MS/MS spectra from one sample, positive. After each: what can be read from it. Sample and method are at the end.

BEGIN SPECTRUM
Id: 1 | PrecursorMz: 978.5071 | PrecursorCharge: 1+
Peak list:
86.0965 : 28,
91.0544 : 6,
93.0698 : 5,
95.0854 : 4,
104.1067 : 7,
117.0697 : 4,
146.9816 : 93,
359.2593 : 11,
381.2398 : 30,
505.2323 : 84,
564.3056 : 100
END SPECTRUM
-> Small ions: 104.1067 C5H14NO+, 93.0698 C7H9+, 91.0544 C7H7+, 86.0965 C5H12N+. Commonly read as 86.0965 (leucine or isoleucine immonium), though other structures fit. No confident formula. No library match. Retention 4.5 min.

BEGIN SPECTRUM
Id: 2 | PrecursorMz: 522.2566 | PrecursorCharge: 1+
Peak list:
79.0545 : 7 = C6H7+,
81.0699 : 6 = C6H9+,
91.0541 : 6 = C7H7+,
93.0697 : 6 = C7H9+,
107.0859 : 4 = C8H11+,
117.0698 : 5 = C9H9+,
119.0850 : 8 = C9H11+,
120.9661 : 53,
145.1010 : 7 = C11H13+,
145.9977 : 4 = C2H6NNaO3P+,
164.0082 : 51 = C2H8NNaO4P+,
195.0027 : 11 = C3H9NaO6P+,
359.2576 : 15,
381.2395 : 41 = C23H34NaO3+ loss of C2H8NO4P,
437.1909 : 4,
461.2064 : 13 = C23H35NaO6P+ loss of C2H7NO,
479.1477 : 5,
479.2162 : 100 = C23H37NaO7P+ loss of C2H5N,
522.2576 : 27 = precursor
END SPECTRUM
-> Probably LPE 20:5, C25H42NO7P, as [M+Na]+. Confidence 0.80. Retention 4.5 min.

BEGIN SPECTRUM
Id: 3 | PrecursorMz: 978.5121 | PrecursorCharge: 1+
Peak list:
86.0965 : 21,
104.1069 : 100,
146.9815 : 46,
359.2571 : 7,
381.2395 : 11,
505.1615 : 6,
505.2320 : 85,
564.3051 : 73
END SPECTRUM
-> Small ions: 104.1069 C5H14NO+, 86.0965 C5H12N+. Commonly read as 104.1069 (choline), 86.0965 (leucine or isoleucine immonium), though other structures fit. No confident formula. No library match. Retention 4.5 min.

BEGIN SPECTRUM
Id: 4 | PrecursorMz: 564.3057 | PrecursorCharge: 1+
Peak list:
86.0966 : 19 = C5H12N+,
104.1070 : 100 = C5H14NO+,
146.9817 : 33 = C2H5NaO4P+,
381.2395 : 12,
505.2320 : 76 = C25H39NaO7P+ loss of C3H9N,
564.3049 : 18 = precursor
END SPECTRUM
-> A weak lead: LPC 20:5, C28H48NO7P, [M+Na]+. This scan alone may not settle the call. Confidence 0.50. Retention 4.6 min.

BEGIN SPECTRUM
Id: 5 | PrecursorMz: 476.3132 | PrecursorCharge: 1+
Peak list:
86.0965 : 19 = C5H12N+,
104.1069 : 76 = C5H14NO+,
146.9815 : 6 = C2H5NaO4P+,
417.2372 : 100 = C19H39NaO6P+ loss of C3H9N,
476.3121 : 25 = precursor
END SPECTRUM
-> Probably LPC O-14:0, C22H48NO6P, as [M+Na]+. Confidence 0.83. Retention 4.6 min.

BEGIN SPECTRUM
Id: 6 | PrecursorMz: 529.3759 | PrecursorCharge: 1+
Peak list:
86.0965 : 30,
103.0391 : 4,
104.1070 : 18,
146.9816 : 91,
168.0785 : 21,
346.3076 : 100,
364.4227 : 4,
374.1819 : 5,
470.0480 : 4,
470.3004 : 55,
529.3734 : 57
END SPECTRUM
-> Precursor loses C3H9N to 470.3004. Small ions: 104.1070 C5H14NO+, 86.0965 C5H12N+. Commonly read as 104.1070 (choline), 86.0965 (leucine or isoleucine immonium), though other structures fit. No confident formula. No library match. Retention 4.7 min.

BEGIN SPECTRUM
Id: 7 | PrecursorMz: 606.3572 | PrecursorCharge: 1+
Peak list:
86.0965 : 16 = C5H12N+,
104.1069 : 100 = C5H14NO+,
146.9816 : 4 = C2H5NaO4P+,
503.2541 : 7 = C26H41NaO6P+ loss of C5H13NO,
547.2800 : 85 = C28H45NaO7P+ loss of C3H9N,
606.3557 : 11 = precursor
END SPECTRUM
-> Probably LPC 23:5 or its isomer PC O-23:5, C31H54NO7P, as [M+Na]+. This scan alone may not settle the call. Confidence 0.72. Retention 4.7 min.

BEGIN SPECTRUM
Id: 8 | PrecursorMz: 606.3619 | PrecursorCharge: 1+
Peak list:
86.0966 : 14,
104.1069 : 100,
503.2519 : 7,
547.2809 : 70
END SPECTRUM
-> Small ions: 104.1069 C5H14NO+, 86.0966 C5H12N+. Commonly read as 104.1069 (choline), though other structures fit. Ranked ion formulas (unconfirmed): C33H52NO9+ (score 0.13, explains 86%). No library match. Retention 4.7 min.

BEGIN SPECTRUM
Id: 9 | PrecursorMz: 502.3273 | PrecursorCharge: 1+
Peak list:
86.0965 : 15 = C5H12N+,
104.1070 : 86 = C5H14NO+,
146.9816 : 7 = C2H5NaO4P+,
443.2532 : 100 = C21H41NaO6P+ loss of C3H9N,
502.3265 : 27 = precursor
END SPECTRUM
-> Ion C24H50NNaO6P+, likely [M+Na]+ of C24H50NO6P; structure open. Likely class: Glycerophospholipids. Confidence 0.99. Retention 4.8 min.

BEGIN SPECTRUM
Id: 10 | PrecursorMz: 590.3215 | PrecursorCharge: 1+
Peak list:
86.0965 : 12 = C5H12N+,
89.0594 : 4,
104.1069 : 100 = C5H14NO+,
146.9816 : 21 = C2H5NaO4P+,
407.2570 : 7,
531.2469 : 59 = C27H41NaO7P+ loss of C3H9N,
590.3222 : 11 = precursor
END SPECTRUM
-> A weak lead: LPC 22:6, C30H50NO7P, [M+Na]+. Confidence 0.67. Retention 4.8 min.

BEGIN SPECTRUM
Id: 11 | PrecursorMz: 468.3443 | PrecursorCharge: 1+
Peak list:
86.0965 : 9 = C5H12N+,
104.1069 : 100 = C5H14NO+,
124.9998 : 6 = C2H6O4P+,
184.0732 : 14,
468.3448 : 26 = precursor
END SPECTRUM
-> Probably LPC O-15:0, C23H50NO6P, as [M+H]+. This scan alone may not settle the call. Confidence 0.79. Retention 4.8 min.

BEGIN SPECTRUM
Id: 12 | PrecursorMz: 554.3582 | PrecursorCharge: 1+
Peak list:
86.0965 : 12 = C5H12N+,
104.1069 : 100 = C5H14NO+,
124.9997 : 6 = C2H6O4P+,
184.0733 : 17,
554.3598 : 18 = precursor
END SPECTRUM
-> Ion formula probably C30H53NO6P+. Likely class: Glycerophospholipids. Confidence 0.79. Retention 4.8 min.

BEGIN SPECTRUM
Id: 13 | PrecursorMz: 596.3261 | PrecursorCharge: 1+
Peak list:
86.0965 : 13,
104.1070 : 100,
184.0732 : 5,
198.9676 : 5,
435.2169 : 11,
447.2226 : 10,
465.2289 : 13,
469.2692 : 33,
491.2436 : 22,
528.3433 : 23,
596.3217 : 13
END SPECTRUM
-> Small ions: 104.1070 C5H14NO+, 86.0965 C5H12N+. Commonly read as 104.1070 (choline), though other structures fit. No confident formula. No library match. Retention 4.8 min.

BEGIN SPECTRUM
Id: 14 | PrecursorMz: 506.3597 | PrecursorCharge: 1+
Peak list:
86.0965 : 12 = C5H12N+,
104.1069 : 100 = C5H14NO+,
124.9998 : 6 = C2H6O4P+,
184.0731 : 16,
506.3599 : 23 = precursor
END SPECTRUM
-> Probably LPC O-18:2, C26H52NO6P, as [M+H]+. Confidence 0.78. Retention 4.9 min.

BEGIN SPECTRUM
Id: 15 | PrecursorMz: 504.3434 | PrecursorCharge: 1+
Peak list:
86.0965 : 19 = C5H12N+,
104.1070 : 81 = C5H14NO+,
146.9816 : 8 = C2H5NaO4P+,
445.2687 : 100 = C21H43NaO6P+ loss of C3H9N,
504.3418 : 29 = precursor
END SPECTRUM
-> A weak lead: LPC O-16:0, C24H52NO6P, [M+Na]+. Confidence 0.64. Retention 4.9 min.

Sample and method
Organism: Tunicata
Acquired on: 6545 Q-TOF LC/MS
Preparation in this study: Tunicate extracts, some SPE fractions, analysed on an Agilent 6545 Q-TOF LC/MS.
Material: tunicate
Method: Agilent 6545 Q-TOF LC/MS
Study: South African Tunicate 2018 collection in Algoa Bay
Repository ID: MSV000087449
